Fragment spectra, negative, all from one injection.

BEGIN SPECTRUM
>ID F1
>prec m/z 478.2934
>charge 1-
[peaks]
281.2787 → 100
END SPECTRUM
Ion formula probably C23H45NO7P-. A better scan would help confirm this. RT = 86.7 min Collision energy 35.

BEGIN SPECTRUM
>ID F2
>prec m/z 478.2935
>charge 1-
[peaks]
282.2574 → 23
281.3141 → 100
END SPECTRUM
Ion formula probably C23H45NO7P-. A better scan would help confirm this. RT = 86.5 min Collision energy 35.

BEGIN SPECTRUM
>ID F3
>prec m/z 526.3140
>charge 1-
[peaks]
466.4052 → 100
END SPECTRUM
Ion formula probably C24H49NO9P-. A better scan would help confirm this. Much of the strong signal is not assigned to this ion. RT = 84.2 min Collision energy 35.

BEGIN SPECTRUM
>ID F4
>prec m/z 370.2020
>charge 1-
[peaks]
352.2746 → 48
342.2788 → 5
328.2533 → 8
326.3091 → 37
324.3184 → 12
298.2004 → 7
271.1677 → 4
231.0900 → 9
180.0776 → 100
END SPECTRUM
Ion formula probably C22H28NO4-. RT = 89.8 min Collision energy 35.

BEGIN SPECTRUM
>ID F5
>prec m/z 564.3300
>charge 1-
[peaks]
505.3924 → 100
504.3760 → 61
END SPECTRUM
Ion formula probably C27H51NO9P-. A better scan would help confirm this. Much of the strong signal is not assigned to this ion. RT = 85.2 min Collision energy 35.

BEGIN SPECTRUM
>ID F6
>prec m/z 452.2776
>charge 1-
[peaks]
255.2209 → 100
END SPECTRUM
Ion formula probably C21H43NO7P-. A better scan would help confirm this. (p = 0.71). RT = 84.4 min Collision energy 35.

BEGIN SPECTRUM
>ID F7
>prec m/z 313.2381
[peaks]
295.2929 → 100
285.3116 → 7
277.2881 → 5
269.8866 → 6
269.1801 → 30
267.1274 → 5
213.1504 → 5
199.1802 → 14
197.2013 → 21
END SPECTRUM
Ion formula probably C18H33O4-. Much of the strong signal is not assigned to this ion. RT = 88.6 min Collision energy 35.

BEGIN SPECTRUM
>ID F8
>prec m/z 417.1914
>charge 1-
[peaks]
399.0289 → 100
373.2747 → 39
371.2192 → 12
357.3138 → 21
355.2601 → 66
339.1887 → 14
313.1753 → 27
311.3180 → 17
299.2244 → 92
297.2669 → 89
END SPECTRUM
Ion formula probably C23H29O7-. A better scan would help confirm this. Much of the strong signal is not assigned to this ion. RT = 87.3 min Collision energy 35.

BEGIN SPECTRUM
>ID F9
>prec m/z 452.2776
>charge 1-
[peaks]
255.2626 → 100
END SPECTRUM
Ion formula probably C21H43NO7P-. A better scan would help confirm this. RT = 84.5 min Collision energy 35.

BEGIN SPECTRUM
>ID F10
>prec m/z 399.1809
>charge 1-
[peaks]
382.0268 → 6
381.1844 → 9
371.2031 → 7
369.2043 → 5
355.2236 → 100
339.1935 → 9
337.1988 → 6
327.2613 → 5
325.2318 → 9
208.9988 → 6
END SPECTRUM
Ion formula probably C23H27O6-. This ion alone may not settle the call. Much of the strong signal is not assigned to this ion. RT = 87.2 min Collision energy 35.

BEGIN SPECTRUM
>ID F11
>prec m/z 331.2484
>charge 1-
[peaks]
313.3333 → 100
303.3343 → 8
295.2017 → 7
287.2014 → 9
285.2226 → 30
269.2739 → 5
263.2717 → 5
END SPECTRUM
Ion formula probably C18H35O5-. This ion alone may not settle the call. Much of the strong signal is not assigned to this ion. RT = 90.2 min Collision energy 35.

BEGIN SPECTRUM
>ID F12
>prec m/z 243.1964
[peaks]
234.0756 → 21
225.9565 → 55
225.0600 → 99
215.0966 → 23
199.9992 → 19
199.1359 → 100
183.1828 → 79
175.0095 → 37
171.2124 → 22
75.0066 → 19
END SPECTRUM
Ion formula probably C14H27O3-. Much of the strong signal is not assigned to this ion. RT = 88.3 min Collision energy 35.

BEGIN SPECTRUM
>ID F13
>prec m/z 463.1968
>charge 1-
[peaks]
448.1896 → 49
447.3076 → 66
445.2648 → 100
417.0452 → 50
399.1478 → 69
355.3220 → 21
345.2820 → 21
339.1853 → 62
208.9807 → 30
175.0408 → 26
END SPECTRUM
Ion formula probably C24H31O9-. Much of the strong signal is not assigned to this ion. RT = 87.4 min Collision energy 35.

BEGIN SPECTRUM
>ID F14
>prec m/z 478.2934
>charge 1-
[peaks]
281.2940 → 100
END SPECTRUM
Ion formula probably C23H45NO7P-. A better scan would help confirm this. RT = 86.7 min Collision energy 35.

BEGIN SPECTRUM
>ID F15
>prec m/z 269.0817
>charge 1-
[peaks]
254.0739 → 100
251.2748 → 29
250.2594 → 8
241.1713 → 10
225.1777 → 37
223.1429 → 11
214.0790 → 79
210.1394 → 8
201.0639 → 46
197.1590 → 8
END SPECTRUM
Ion formula probably C16H13O4-. A better scan would help confirm this. Much of the strong signal is not assigned to this ion. RT = 86.6 min Collision energy 35.

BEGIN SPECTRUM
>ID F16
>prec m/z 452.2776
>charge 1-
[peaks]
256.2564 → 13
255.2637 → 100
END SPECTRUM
Composition C21H43NO7P-; not identified further. A better scan would help confirm this. RT = 84.4 min Collision energy 35.

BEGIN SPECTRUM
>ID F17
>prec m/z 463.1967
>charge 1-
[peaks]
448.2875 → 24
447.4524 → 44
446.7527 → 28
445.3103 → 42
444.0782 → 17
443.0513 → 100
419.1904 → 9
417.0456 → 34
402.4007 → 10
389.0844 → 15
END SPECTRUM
Ion formula probably C24H31O9-. This ion alone may not settle the call. Much of the strong signal is not assigned to this ion. RT = 89.6 min Collision energy 35.

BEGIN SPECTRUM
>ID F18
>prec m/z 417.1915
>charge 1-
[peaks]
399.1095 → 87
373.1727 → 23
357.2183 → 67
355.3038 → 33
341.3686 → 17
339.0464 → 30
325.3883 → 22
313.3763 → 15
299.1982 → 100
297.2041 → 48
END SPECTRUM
Ion formula probably C23H29O7-. Much of the strong signal is not assigned to this ion. RT = 89.8 min Collision energy 35.

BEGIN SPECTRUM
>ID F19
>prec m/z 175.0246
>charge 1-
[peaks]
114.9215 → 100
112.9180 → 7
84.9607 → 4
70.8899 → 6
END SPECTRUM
Ion formula probably C6H7O6-. A better scan would help confirm this. Much of the strong signal is not assigned to this ion. The spectrum may be mixed. RT = 87.1 min Collision energy 35.

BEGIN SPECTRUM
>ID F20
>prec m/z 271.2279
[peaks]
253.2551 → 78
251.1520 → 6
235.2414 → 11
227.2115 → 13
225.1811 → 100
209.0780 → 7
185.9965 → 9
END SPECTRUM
Ion formula probably C16H31O3-. Much of the strong signal is not assigned to this ion. RT = 90.3 min Collision energy 35.

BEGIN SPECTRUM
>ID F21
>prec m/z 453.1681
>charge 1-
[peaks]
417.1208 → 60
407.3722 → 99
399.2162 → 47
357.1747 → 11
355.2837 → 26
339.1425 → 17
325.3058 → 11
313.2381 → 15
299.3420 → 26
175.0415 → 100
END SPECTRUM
Ion formula probably C23H30ClO7-. This ion alone may not settle the call. Much of the strong signal is not assigned to this ion. RT = 89.8 min Collision energy 35.

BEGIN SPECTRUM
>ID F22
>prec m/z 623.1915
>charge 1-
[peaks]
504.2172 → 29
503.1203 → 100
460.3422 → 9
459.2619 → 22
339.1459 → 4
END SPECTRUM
Ion formula probably C36H31O10-. A better scan would help confirm this. Much of the strong signal is not assigned to this ion. RT = 84.3 min Collision energy 35.

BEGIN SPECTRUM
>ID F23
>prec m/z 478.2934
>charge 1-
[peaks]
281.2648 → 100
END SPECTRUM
Ion formula probably C23H45NO7P-. A better scan would help confirm this. RT = 86.7 min Collision energy 35.

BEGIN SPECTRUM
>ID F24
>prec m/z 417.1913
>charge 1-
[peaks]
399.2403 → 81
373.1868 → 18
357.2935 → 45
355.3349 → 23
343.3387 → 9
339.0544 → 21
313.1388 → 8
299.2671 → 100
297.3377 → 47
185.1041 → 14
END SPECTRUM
Ion formula probably C23H29O7-. A better scan would help confirm this. Much of the strong signal is not assigned to this ion. RT = 89.5 min Collision energy 35.

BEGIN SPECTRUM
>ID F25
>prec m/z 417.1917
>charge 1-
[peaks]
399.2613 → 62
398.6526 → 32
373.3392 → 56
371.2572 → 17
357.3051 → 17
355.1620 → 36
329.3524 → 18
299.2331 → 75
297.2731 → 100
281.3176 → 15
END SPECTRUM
Ion formula probably C23H29O7-. Much of the strong signal is not assigned to this ion. RT = 86.9 min Collision energy 35.

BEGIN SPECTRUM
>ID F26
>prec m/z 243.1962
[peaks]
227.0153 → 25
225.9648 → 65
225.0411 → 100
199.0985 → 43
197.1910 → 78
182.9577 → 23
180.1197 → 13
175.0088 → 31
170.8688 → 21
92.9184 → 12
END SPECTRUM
Ion formula probably C14H27O3-. Much of the strong signal is not assigned to this ion. RT = 86.4 min Collision energy 35.

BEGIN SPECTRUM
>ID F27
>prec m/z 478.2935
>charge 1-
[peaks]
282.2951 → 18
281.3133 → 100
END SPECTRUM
Ion formula probably C23H45NO7P-. A better scan would help confirm this. RT = 86.9 min Collision energy 35.

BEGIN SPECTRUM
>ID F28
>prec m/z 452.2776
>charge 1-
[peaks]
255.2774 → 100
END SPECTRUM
Ion formula probably C21H43NO7P-. A better scan would help confirm this. RT = 84.4 min Collision energy 35.

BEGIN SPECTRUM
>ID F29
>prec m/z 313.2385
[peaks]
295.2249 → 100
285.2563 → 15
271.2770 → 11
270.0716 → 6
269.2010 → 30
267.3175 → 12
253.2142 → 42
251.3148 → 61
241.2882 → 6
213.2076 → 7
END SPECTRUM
Ion formula probably C18H33O4-. Much of the strong signal is not assigned to this ion. RT = 90.4 min Collision energy 35.

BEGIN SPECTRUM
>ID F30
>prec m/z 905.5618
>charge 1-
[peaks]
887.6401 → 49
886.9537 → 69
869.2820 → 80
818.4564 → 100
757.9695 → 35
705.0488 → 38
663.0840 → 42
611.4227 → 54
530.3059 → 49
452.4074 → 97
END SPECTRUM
Ion formula probably C42H87N2O14P2-. This ion alone may not settle the call. Much of the strong signal is not assigned to this ion. RT = 84.2 min Collision energy 35.

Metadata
Listed for the study as a whole: Petroselinum crispum, blank sample
Acquired on: LTQ-FT (Thermo Fisher Scientific)
Sample metadata: organism: Petroselinum crispum; cultivar: Paramount; treatment: cultivation shelf grown, 34S labeled
Study: LC-MS analysis of parsley
